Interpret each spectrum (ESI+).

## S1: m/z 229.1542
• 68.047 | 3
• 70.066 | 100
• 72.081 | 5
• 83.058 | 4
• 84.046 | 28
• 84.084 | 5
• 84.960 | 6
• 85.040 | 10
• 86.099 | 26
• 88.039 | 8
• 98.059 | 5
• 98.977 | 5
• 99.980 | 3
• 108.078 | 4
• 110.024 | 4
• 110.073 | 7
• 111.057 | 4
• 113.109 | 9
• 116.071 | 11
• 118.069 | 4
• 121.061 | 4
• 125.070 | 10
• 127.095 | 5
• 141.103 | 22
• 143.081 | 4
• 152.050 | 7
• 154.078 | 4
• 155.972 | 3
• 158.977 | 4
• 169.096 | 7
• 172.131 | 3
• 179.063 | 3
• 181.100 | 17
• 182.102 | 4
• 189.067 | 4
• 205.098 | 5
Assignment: C11H21N2O3+; most likely C11H20N2O3 as [M+H]+. No structure assigned. Retention 35 s.

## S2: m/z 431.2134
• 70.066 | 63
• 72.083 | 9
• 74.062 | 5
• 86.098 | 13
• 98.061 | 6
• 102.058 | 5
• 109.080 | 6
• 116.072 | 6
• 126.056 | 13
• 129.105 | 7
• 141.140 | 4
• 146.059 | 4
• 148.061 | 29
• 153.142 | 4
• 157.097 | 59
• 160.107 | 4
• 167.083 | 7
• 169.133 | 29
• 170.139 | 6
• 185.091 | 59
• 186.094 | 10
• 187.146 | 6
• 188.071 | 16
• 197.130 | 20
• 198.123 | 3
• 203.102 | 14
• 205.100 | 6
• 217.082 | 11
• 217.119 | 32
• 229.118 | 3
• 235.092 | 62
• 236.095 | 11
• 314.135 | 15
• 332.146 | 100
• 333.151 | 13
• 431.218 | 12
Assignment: C18H31N4O8+; most likely C18H30N4O8 as [M+H]+. No structure assigned. Likely class: Polypeptides. This scan alone may not settle the call. (p = 0.89). Retention 35 s.
Fragment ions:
- 431.218 = precursor
- 332.146 = C13H22N3O7+ loss of C5H9NO
- 314.135 = C13H20N3O6+
- 235.092 = C8H15N2O6+
- 217.119 = C9H17N2O4+
- 217.082 = C8H13N2O5+
- 203.102 = C8H15N2O4+
- 197.130 = C10H17N2O2+
- 188.071 = C11H10NO2+
- 187.146 = C9H19N2O2+
- 185.091 = C8H13N2O3+
- 169.133 = C9H17N2O+
- 167.083 = C8H11N2O2+
- 157.097 = C7H13N2O2+
- 148.061 = C5H10NO4+
- 126.056 = C6H8NO2+
- 116.072 = C5H10NO2+
- 98.061 = C5H8NO+
Candidates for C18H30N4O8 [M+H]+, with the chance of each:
- CC(C)C(N)C(=O)N1CCCC1C(=O)NC(CO)C(=O)NC(CCC(=O)O)C(=O)O (in silico) (17%)
- not listed (83%)

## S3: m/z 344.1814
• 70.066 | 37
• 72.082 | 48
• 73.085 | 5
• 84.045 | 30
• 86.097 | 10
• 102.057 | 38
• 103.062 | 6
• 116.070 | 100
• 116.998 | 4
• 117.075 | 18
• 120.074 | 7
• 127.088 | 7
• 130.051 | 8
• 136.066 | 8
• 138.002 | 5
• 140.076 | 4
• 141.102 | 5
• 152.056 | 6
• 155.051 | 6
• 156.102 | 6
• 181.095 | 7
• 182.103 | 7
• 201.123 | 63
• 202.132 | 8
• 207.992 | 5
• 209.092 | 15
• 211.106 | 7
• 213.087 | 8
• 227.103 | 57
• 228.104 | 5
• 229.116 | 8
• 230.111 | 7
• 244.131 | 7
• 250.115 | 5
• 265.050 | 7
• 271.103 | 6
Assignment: [M+H]+ of C15H25N3O6; a weak lead is Glu-Val-Pro, CC(C)C(NC(=O)C(N)CCC(=O)O)C(=O)N1CCCC1C(=O)O or something close to it. Likely class: Carboxylic acids and derivatives. (p = 0.54). Retention 37 s.
Fragment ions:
- 227.103 = C10H15N2O4+
- 213.087 = C9H13N2O4+
- 209.092 = C10H13N2O3+
- 201.123 = C9H17N2O3+
- 182.103 = C6H16NO5+
- 156.102 = C8H14NO2+
- 152.056 = C4H10NO5+
- 141.102 = C7H13N2O+
- 130.051 = C5H8NO3+
- 116.070 = C5H10NO2+
- 86.097 = C5H12N+
- 84.045 = C4H6NO+
- 70.066 = C4H8N+
Candidates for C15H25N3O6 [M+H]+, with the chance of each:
- Glu-Val-Pro, CC(C)C(NC(=O)C(N)CCC(=O)O)C(=O)N1CCCC1C(=O)O (54%)
- not listed (46%)

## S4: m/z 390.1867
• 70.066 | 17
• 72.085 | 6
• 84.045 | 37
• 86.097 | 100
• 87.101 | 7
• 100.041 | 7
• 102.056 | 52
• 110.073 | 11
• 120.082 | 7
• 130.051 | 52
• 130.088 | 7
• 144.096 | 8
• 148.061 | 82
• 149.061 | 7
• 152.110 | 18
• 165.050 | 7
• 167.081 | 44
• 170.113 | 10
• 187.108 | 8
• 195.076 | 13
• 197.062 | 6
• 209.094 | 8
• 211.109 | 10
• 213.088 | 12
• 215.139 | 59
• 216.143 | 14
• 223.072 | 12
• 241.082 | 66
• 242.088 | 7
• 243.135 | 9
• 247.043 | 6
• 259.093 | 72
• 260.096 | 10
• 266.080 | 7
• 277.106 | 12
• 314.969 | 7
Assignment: [M+H]+ of C16H27N3O8; a weak lead is Glu-Leu-Glu, CC(C)CC(NC(=O)C(N)CCC(=O)O)C(=O)NC(CCC(=O)O)C(=O)O or something close to it. Likely class: Polypeptides. (p = 0.50). Retention 40 s.
Fragment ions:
- 259.093 = C10H15N2O6+
- 243.135 = C11H19N2O4+
- 241.082 = C10H13N2O5+
- 215.139 = C10H19N2O3+
- 213.088 = C9H13N2O4+
- 211.109 = C10H15N2O3+
- 195.076 = C9H11N2O3+
- 187.108 = C8H15N2O3+
- 167.081 = C8H11N2O2+
- 165.050 = C4H9N2O5+
- 148.061 = C5H10NO4+
- 130.088 = C6H12NO2+
- 130.051 = C5H8NO3+
- 120.082 = C8H10N+
- 102.056 = C4H8NO2+
- 86.097 = C5H12N+
- 84.045 = C4H6NO+
- 70.066 = C4H8N+

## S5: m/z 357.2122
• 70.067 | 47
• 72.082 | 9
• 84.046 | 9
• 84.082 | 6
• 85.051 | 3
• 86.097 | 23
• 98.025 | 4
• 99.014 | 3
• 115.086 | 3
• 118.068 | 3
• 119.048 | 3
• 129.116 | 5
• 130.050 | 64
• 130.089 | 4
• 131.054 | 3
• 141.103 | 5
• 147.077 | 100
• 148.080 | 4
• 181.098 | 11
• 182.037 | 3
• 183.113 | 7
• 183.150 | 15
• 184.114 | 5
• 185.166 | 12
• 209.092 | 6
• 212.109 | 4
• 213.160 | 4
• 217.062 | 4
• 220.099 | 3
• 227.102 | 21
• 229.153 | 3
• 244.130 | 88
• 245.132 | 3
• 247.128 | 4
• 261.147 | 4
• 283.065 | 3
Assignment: [M+H]+ of C16H28N4O5; a weak lead is Ile-Pro-Gln, CCC(C)C(N)C(=O)N1CCCC1C(=O)NC(CCC(N)=O)C(=O)O or something close to it. (p = 0.52). Retention 42 s.
Fragment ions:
- 261.147 = C11H21N2O5+ loss of C5H8N2
- 247.128 = C10H19N2O5+
- 244.130 = C10H18N3O4+
- 227.102 = C10H15N2O4+
- 209.092 = C10H13N2O3+
- 185.166 = C10H21N2O+
- 183.150 = C10H19N2O+
- 183.113 = C9H15N2O2+
- 181.098 = C9H13N2O2+
- 147.077 = C5H11N2O3+
- 141.103 = C7H13N2O+
- 130.050 = C5H8NO3+
- 86.097 = C5H12N+
- 84.082 = C5H10N+
- 72.082 = C4H10N+
Candidates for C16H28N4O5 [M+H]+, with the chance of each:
- Ile-Pro-Gln, CCC(C)C(N)C(=O)N1CCCC1C(=O)NC(CCC(N)=O)C(=O)O (38%)
- Leu-Pro-Gln, CC(C)CC(N)C(=O)N1CCCC1C(=O)NC(CCC(N)=O)C(=O)O (20%)
- not listed (42%)

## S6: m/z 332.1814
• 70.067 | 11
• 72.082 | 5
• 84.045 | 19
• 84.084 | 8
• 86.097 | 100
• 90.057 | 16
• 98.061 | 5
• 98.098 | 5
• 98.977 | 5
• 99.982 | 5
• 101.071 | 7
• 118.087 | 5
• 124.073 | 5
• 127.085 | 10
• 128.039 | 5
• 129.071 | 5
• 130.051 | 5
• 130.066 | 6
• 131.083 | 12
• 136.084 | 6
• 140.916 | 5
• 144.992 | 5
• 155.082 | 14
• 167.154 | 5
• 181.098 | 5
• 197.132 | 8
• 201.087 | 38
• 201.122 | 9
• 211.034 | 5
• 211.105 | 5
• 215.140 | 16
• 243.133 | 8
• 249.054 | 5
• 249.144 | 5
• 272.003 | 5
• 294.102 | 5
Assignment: C14H26N3O6+; most likely C14H25N3O6 as [M+H]+. No structure assigned. (p = 0.83). Retention 44 s.
Fragment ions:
- 249.144 = C10H21N2O5+ loss of C4H5NO
- 243.133 = C11H19N2O4+ loss of C3H7NO2
- 215.140 = C10H19N2O3+
- 201.087 = C8H13N2O4+
- 181.098 = C9H13N2O2+
- 167.154 = C10H19N2+
- 155.082 = C7H11N2O2+
- 130.066 = C9H8N+
- 130.051 = C5H8NO3+
- 129.071 = C10H9+
- 118.087 = C5H12NO2+
- 101.071 = C4H9N2O+
- 98.061 = C5H8NO+
- 86.097 = C5H12N+
- 84.045 = C4H6NO+
- 72.082 = C4H10N+
Candidates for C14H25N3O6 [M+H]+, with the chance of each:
- Ile-Glu-Ala, CCC(C)C(N)C(=O)NC(CCC(=O)O)C(=O)NC(C)C(=O)O (20%)
- Ile-Ala-Glu, CCC(C)C(N)C(=O)NC(C)C(=O)NC(CCC(=O)O)C(=O)O (10%)
- not listed (70%)

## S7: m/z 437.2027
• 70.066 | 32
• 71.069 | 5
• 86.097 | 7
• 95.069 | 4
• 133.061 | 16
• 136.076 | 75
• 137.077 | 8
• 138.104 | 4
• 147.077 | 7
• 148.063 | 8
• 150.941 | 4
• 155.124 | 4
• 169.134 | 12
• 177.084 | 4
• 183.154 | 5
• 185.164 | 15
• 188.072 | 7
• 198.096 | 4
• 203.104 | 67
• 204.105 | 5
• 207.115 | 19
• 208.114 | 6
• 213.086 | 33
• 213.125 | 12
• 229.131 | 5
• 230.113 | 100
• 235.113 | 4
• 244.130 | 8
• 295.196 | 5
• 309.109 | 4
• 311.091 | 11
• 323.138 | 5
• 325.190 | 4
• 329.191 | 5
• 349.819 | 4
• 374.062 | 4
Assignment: C20H29N4O7+; most likely C20H28N4O7 as [M+H]+. No structure assigned. Likely class: Polypeptides. This scan alone may not settle the call. (p = 0.91). Retention 59 s.
Fragment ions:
- 311.091 = C18H15O5+
- 244.130 = C10H18N3O4+
- 235.113 = C17H15O+
- 230.113 = C9H16N3O4+
- 229.131 = C9H17N4O3+
- 213.125 = C10H17N2O3+
- 213.086 = C9H13N2O4+
- 208.114 = C15H14N+
- 207.115 = C11H15N2O2+
- 203.104 = C8H15N2O4+
- 188.072 = C11H10NO2+
- 185.164 = C10H21N2O+
- 169.134 = C9H17N2O+
- 147.077 = C5H11N2O3+
- 136.076 = C8H10NO+
- 133.061 = C4H9N2O3+
- 86.097 = C5H12N+

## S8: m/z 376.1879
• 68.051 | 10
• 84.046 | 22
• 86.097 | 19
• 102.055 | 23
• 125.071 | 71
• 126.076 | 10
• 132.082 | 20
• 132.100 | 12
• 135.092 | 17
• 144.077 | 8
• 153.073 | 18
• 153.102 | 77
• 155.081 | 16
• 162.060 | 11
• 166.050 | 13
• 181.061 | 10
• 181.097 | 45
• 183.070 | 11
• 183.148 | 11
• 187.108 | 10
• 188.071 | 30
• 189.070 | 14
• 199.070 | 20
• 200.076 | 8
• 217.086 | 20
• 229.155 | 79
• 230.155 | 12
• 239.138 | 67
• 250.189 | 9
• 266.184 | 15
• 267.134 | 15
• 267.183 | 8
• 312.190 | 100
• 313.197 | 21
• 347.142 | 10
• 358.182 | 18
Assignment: Tentative composition C16H30N3O5S+. (p = 0.66). Retention 70 s.
Fragment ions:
- 358.182 = C16H28N3O4S+ loss of H2O
- 267.134 = C13H19N2O4+
- 239.138 = C12H19N2O3+
- 229.155 = C11H21N2O3+
- 217.086 = C13H13O3+
- 199.070 = C8H11N2O4+
- 188.071 = C11H10NO2+
- 187.108 = C8H15N2O3+
- 183.070 = C6H15O4S+
- 181.097 = C9H13N2O2+
- 181.061 = C8H9N2O3+
- 166.050 = C8H8NO3+
- 155.081 = C7H11N2O2+
- 153.102 = C8H13N2O+
- 153.073 = C9H13S+
- 144.077 = C5H10N3O2+
- 135.092 = C8H11N2+
- 132.082 = C9H10N+
- 125.071 = C6H9N2O+
- 102.055 = C4H8NO2+
- 86.097 = C5H12N+

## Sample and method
Organism: Pseudomonas aeruginosa
Instrument: maXis
Sample metadata: method: Bruker maXis LC-MS/MS; strain: PA14
Title: MIMB Feature Based Molecular Networking for Metabolite Annotation Sample Data
